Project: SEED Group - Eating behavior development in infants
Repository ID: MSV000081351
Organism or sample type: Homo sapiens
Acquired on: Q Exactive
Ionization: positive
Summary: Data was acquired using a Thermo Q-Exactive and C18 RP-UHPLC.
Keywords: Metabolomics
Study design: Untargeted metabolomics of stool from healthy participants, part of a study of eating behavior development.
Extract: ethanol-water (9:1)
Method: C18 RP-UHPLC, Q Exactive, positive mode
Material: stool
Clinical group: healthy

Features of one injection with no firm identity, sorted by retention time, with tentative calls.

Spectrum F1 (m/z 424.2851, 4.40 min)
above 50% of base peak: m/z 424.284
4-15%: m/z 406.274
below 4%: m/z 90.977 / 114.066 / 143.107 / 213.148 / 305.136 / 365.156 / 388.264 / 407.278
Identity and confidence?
Ion C27H38NO3+, likely [M+H]+ of C27H37NO3; structure open.
Fragment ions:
- m/z 143.107 C8H15O2+
- m/z 213.148 C12H21O3+
- m/z 388.264 C27H34NO+ (loss of 2 H2O)
- m/z 406.274 C27H36NO2+ (loss of H2O)
- m/z 424.284 precursor

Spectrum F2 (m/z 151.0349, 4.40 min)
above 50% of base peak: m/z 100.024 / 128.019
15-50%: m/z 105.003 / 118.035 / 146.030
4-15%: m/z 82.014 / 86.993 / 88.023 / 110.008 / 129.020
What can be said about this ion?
Likely magnesium adduct ion: MgC5H7N2O2+. This scan alone may not settle the call.

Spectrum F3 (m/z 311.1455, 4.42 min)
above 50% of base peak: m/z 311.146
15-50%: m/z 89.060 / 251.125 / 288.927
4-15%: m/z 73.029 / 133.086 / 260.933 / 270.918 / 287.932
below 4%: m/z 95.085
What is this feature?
Tentative composition C14H24NaO6+. This scan alone may not settle the call.

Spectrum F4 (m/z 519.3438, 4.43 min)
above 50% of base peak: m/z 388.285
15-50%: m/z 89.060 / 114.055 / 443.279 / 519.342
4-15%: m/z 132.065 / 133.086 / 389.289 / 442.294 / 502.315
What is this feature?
Tentative composition C29H47N2O6+. This scan alone may not settle the call.
Fragment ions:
- m/z 114.055 C5H8NO2+
- m/z 132.065 C5H10NO3+
- m/z 388.285 C24H38NO3+
- m/z 442.294 C27H40NO4+ (loss of C2H7NO2)
- m/z 443.279 C27H39O5+ (loss of C2H8N2O)
- m/z 502.315 C29H44NO6+ (loss of NH3)
- m/z 519.342 precursor

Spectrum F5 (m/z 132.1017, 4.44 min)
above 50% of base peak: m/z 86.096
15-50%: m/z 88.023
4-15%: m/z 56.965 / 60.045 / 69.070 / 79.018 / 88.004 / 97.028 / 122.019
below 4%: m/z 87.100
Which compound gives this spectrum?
Tentatively Leucine, CC(C)CC(N)C(=O)O or a related isomer (C6H13NO2, [M+H]+).
Structure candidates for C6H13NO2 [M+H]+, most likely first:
- Leucine, CC(C)CC(N)C(=O)O 0.50
- Isoleucine, CCC(C)C(N)C(=O)O 0.08
- Norleucine, CCCCC(N)C(=O)O 0.03
- other 0.39
Fragment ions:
- m/z 60.045 C2H6NO+ (loss of C4H8O)
- m/z 69.070 C5H9+ (loss of CH5NO2)
- m/z 86.096 C5H12N+ (loss of CH2O2)

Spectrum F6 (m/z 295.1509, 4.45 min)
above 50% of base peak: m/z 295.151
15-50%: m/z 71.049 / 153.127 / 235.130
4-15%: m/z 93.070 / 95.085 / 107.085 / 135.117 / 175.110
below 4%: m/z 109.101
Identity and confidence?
Ion C14H24NaO5+, likely [M+Na]+ of C14H24O5; structure open. This scan alone may not settle the call.
Fragment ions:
- m/z 71.049 C4H7O+
- m/z 93.070 C7H9+
- m/z 95.085 C7H11+
- m/z 107.085 C8H11+
- m/z 109.101 C8H13+
- m/z 135.117 C10H15+
- m/z 153.127 C10H17O+
- m/z 175.110 C10H16NaO+
- m/z 235.130 C12H20NaO3+ (loss of C2H4O2)
- m/z 295.151 precursor

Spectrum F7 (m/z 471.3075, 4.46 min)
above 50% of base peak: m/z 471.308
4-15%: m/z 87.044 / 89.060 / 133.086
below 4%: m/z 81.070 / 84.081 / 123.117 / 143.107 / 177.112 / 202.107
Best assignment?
Low-mass fragments fit 123.117 C9H15+, 89.060 C4H9O2+, 87.044 C4H7O2+, 84.081 C5H10N+, 81.070 C6H9+. Commonly read as 89.060 (polyethylene glycol unit), 84.081 (lysine or pipecolate immonium), though other structures fit. Ranked ion formulas (unconfirmed): C24H43N2O7+ (97% of fragment height). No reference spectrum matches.

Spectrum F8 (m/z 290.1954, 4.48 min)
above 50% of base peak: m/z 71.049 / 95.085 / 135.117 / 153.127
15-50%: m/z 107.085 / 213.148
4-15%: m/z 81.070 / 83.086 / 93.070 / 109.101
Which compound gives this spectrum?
Ion C14H28NO5+, likely [M+NH4]+ of C14H24O5; structure open.
Fragment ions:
- m/z 71.049 C4H7O+
- m/z 81.070 C6H9+
- m/z 83.086 C6H11+
- m/z 93.070 C7H9+
- m/z 95.085 C7H11+
- m/z 107.085 C8H11+
- m/z 109.101 C8H13+
- m/z 135.117 C10H15+
- m/z 153.127 C10H17O+
- m/z 213.148 C12H21O3+ (loss of C2H7NO2)

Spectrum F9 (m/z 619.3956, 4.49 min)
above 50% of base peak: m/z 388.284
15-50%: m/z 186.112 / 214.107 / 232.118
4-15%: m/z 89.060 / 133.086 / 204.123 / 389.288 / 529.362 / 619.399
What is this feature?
Low-mass fragments fit 89.060 C4H9O2+. Ranked ion formulas (unconfirmed): C34H55N2O8+ (100% of fragment height). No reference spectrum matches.

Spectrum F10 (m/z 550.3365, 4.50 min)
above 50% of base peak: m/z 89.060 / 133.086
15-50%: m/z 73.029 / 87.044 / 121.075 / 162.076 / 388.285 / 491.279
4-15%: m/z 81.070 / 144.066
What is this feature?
Tentative composition C30H48NO8+. This scan alone may not settle the call.
Fragment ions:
- m/z 73.029 C3H5O2+
- m/z 81.070 C6H9+
- m/z 87.044 C4H7O2+
- m/z 144.066 C6H10NO3+
- m/z 162.076 C6H12NO4+
- m/z 388.285 C24H38NO3+

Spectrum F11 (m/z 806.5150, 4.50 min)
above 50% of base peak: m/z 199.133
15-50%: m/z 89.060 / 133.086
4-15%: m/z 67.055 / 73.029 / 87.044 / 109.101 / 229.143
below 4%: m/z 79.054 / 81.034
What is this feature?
Low-mass fragments fit 109.101 C8H13+, 89.060 C4H9O2+, 87.044 C4H7O2+, 73.029 C3H5O2+, 67.055 C5H7+. Commonly read as 89.060 (polyethylene glycol unit), though other structures fit. Formula: undetermined. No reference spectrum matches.

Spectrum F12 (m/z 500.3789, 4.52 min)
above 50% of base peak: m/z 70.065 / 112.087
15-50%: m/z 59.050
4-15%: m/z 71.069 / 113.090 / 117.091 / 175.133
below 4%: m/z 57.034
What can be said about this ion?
Composition C24H54NO9+; not identified further. This scan alone may not settle the call.
Fragment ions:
- m/z 59.050 C3H7O+
- m/z 117.091 C6H13O2+
- m/z 175.133 C9H19O3+

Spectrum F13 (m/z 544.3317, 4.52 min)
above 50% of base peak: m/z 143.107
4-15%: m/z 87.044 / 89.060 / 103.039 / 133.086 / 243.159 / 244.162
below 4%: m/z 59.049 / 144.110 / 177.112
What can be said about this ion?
[M+NH4]+ of C24H46O12, probably CCCCCC(=O)OCCOCCOCCOCCOCCOCCOCCOCCOCC(=O)O.
Structure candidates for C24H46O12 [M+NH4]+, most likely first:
- CCCCCC(=O)OCCOCCOCCOCCOCCOCCOCCOCCOCC(=O)O 0.74
- other 0.26
Fragment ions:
- m/z 87.044 C4H7O2+
- m/z 89.060 C4H9O2+
- m/z 103.039 C4H7O3+ (*CCOCC(=O)O)
- m/z 143.107 C8H15O2+ (*CCOC(=O)CCCCC)
- m/z 243.159 C13H23O4+

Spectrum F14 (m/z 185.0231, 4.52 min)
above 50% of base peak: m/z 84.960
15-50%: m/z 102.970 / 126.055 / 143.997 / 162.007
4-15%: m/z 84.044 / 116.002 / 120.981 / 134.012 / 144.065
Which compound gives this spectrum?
Likely calcium adduct ion: CaC5H9N2O3+.

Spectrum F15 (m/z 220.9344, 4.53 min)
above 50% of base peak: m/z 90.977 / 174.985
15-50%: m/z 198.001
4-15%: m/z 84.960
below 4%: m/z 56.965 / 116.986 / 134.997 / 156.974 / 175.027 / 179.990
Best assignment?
Likely inorganic or metal-containing ion.

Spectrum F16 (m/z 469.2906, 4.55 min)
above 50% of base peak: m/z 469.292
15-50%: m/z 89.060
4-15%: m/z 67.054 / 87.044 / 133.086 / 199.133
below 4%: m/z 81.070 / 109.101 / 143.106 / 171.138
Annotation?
Tentative composition C27H42NaO5+. This ion alone may not settle the call.
Fragment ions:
- m/z 67.054 C5H7+
- m/z 81.070 C6H9+
- m/z 87.044 C4H7O2+
- m/z 109.101 C8H13+
- m/z 143.106 C8H15O2+
- m/z 171.138 C10H19O2+
- m/z 199.133 C11H19O3+
- m/z 469.292 precursor

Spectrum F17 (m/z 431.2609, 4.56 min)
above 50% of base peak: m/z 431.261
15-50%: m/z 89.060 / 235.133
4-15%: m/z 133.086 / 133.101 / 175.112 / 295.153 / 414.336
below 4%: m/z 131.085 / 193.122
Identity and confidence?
Low-mass fragments fit 131.085 C10H11+, 89.060 C4H9O2+. Commonly read as 89.060 (polyethylene glycol unit), though other structures fit. Formula: undetermined. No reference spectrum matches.

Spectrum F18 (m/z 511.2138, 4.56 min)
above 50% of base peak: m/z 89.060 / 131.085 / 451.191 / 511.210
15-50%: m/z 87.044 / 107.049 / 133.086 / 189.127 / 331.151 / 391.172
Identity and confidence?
Precursor loses C2H4O2 to 451.191, C6H12O6 to 331.151. Low-mass fragments fit 131.085 C10H11+, 89.060 C4H9O2+, 87.044 C4H7O2+. Commonly read as 89.060 (polyethylene glycol unit), though other structures fit. Ranked ion formulas (unconfirmed): C20H35N2O13+ (100% of fragment height); C29H35O6S+ (100% of fragment height). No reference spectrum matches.

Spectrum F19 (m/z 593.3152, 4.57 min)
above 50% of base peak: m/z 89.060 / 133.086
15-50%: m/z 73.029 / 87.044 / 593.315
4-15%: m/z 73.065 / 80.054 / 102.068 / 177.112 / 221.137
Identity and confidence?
Low-mass fragments fit 89.060 C4H9O2+, 87.044 C4H7O2+, 73.029 C3H5O2+. Commonly read as 89.060 (polyethylene glycol unit), though other structures fit. Formula: undetermined. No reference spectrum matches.

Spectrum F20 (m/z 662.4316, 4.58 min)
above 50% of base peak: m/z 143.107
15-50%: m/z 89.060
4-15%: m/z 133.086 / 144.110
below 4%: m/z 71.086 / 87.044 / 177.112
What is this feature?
[M+NH4]+ of C30H60O14, probably CCCCCC(=O)OCCOCCOCCOCCOCCOCCOCCOCCOCCOCCOCCOCCO. Class: Fatty Acyls.
Structure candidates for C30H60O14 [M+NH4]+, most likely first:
- CCCCCC(=O)OCCOCCOCCOCCOCCOCCOCCOCCOCCOCCOCCOCCO 0.74
- other 0.26
Fragment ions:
- m/z 89.060 C4H9O2+ (*CCOCCO)
- m/z 143.107 C8H15O2+ (*CCOC(=O)CCCCC)

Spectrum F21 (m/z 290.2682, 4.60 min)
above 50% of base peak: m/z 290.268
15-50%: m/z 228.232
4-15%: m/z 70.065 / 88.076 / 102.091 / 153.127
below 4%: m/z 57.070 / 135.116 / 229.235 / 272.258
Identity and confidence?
[M+H]+ of C16H35NO3; probably 2-[decyl-[2-(2-hydroxyethoxy)ethyl]amino]ethanol, CCCCCCCCCCN(CCO)CCOCCO or a near isomer.
Structure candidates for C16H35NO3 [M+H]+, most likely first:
- 2-[decyl-[2-(2-hydroxyethoxy)ethyl]amino]ethanol, CCCCCCCCCCN(CCO)CCOCCO 0.73
- other 0.27
Fragment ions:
- m/z 57.070 C4H9+
- m/z 70.065 C4H8N+
- m/z 88.076 C4H10NO+
- m/z 102.091 C5H12NO+
- m/z 135.116 C10H15+
- m/z 153.127 C10H17O+
- m/z 228.232 C14H30NO+ (loss of C2H6O2)
- m/z 272.258 C16H34NO2+ (loss of H2O)
- m/z 290.268 precursor

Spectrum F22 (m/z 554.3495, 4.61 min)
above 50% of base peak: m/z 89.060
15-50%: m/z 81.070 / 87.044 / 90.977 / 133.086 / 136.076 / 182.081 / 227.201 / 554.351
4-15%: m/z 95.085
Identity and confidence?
Tentative composition C33H48NO6+. This scan alone may not settle the call.
Fragment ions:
- m/z 81.070 C6H9+
- m/z 87.044 C4H7O2+
- m/z 95.085 C7H11+
- m/z 136.076 C8H10NO+
- m/z 182.081 C9H12NO3+
- m/z 227.201 C14H27O2+
- m/z 554.351 precursor

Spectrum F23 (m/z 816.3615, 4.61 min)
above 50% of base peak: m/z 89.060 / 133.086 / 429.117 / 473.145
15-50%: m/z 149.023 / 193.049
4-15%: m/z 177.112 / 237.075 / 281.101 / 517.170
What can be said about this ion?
Tentative composition C38H58NO18+. This scan alone may not settle the call.
Fragment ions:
- m/z 89.060 C4H9O2+
- m/z 149.023 C8H5O3+
- m/z 177.112 C8H17O4+
- m/z 193.049 C10H9O4+
- m/z 237.075 C12H13O5+
- m/z 281.101 C14H17O6+
- m/z 429.117 C22H21O9+

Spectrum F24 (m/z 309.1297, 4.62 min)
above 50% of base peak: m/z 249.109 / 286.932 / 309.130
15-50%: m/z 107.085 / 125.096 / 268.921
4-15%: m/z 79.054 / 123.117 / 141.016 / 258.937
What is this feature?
Ion C14H22NaO6+, likely [M+Na]+ of C14H22O6; structure open. This scan alone may not settle the call.
Fragment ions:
- m/z 79.054 C6H7+
- m/z 107.085 C8H11+
- m/z 123.117 C9H15+
- m/z 125.096 C8H13O+
- m/z 141.016 C4H6NaO4+
- m/z 249.109 C12H18NaO4+ (loss of C2H4O2)
- m/z 309.130 precursor

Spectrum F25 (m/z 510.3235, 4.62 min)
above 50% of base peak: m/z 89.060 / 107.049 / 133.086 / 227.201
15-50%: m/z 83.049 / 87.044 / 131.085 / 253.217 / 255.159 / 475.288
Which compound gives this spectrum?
Precursor loses H2O + NH3 to 475.288. Low-mass fragments fit 131.085 C10H11+, 89.060 C4H9O2+, 87.044 C4H7O2+. Commonly read as 89.060 (polyethylene glycol unit), though other structures fit. Formula: undetermined. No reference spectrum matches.

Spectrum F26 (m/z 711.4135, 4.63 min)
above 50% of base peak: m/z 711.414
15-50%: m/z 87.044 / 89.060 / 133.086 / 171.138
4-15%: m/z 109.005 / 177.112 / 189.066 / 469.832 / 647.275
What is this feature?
Ion C32H64NaO15+, likely [M+Na]+ of C32H64O15; structure open. This ion alone may not settle the call.
Fragment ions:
- m/z 87.044 C4H7O2+
- m/z 89.060 C4H9O2+
- m/z 171.138 C10H19O2+
- m/z 177.112 C8H17O4+
- m/z 711.414 precursor

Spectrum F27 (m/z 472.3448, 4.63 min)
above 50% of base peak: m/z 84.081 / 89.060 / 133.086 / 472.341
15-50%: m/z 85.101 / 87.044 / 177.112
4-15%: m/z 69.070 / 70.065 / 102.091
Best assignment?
Composition C29H46NO4+; not identified further. This scan alone may not settle the call.
Fragment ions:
- m/z 69.070 C5H9+
- m/z 70.065 C4H8N+
- m/z 84.081 C5H10N+
- m/z 85.101 C6H13+
- m/z 87.044 C4H7O2+
- m/z 102.091 C5H12NO+
- m/z 472.341 precursor

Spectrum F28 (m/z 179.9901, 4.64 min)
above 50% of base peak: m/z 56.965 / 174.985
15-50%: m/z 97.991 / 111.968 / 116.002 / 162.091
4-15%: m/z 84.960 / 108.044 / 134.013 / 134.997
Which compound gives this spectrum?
Likely calcium adduct ion: CaC5H6N3S+.

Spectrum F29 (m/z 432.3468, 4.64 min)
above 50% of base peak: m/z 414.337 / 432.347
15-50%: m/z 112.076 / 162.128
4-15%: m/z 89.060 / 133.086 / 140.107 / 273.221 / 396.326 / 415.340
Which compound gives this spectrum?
Tentatively CC1CNC2C(C)C3C(CC4C5CCC6CC(O)CCC6(C)C5CCC43C)OC2(O)C1 or a related isomer (C27H45NO3, [M+H]+).
Structure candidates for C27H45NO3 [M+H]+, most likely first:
- CC1CNC2C(C)C3C(CC4C5CCC6CC(O)CCC6(C)C5CCC43C)OC2(O)C1 0.35
- CC1CNC2(CC1O)OC1CC3C4CCC5CC(O)CCC5(C)C4CCC3(C)C1C2C 0.06
- Peimine, CC1CCC2N(C1)CC1C3CC4C(CC(O)C5CC(O)CCC54C)C3CCC1C2(C)O 0.03
- other 0.56
Fragment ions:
- m/z 112.076 C6H10NO+
- m/z 140.107 C8H14NO+
- m/z 162.128 C11H16N+
- m/z 273.221 C19H29O+
- m/z 396.326 C27H42NO+ (loss of 2 H2O)
- m/z 414.337 C27H44NO2+ (loss of H2O)
- m/z 432.347 precursor

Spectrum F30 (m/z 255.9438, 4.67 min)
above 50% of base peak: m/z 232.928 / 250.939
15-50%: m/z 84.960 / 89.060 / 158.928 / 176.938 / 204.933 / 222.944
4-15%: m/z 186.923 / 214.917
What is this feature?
Likely inorganic or metal-containing ion.

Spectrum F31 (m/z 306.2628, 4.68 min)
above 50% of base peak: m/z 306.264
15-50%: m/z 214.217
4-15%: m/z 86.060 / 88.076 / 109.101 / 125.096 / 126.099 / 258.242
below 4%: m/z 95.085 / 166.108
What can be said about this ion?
Tentative composition C16H36NO4+. This scan alone may not settle the call.
Structure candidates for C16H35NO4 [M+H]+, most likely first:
- 3-[decyl(2,3-dihydroxypropyl)amino]propane-1,2-diol, CCCCCCCCCCN(CC(O)CO)CC(O)CO 0.06
- CCCCCCCCCC[N+]([O-])(CCO)CCOCCO (in silico) 0.04
- other 0.90
Fragment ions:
- m/z 86.060 C4H8NO+
- m/z 88.076 C4H10NO+
- m/z 95.085 C7H11+
- m/z 109.101 C8H13+
- m/z 125.096 C8H13O+
- m/z 166.108 C6H16NO4+
- m/z 214.217 C13H28NO+ (loss of C3H8O3)
- m/z 258.242 C15H32NO2+ (loss of CH4O2)
- m/z 306.264 precursor

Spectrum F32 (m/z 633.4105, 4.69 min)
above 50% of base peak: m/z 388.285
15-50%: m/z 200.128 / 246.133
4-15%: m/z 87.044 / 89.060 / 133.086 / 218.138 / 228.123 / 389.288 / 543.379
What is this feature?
Low-mass fragments fit 89.060 C4H9O2+, 87.044 C4H7O2+. Ranked ion formulas (unconfirmed): C35H57N2O8+ (100% of fragment height). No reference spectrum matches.

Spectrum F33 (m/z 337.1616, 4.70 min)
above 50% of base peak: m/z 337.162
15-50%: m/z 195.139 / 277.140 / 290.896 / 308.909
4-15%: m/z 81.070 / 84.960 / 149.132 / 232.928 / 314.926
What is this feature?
Ion C16H26NaO6+, likely [M+Na]+ of C16H26O6; structure open.

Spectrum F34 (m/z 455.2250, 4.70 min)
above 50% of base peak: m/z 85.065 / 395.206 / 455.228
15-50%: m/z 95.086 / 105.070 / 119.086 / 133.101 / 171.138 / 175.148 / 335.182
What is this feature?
Ion C21H36NaO9+, likely [M+Na]+ of C21H36O9; structure open.
Fragment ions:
- m/z 85.065 C5H9O+
- m/z 95.086 C7H11+
- m/z 105.070 C8H9+
- m/z 119.086 C9H11+
- m/z 171.138 C10H19O2+
- m/z 175.148 C13H19+
- m/z 335.182 C17H28NaO5+
- m/z 455.228 precursor
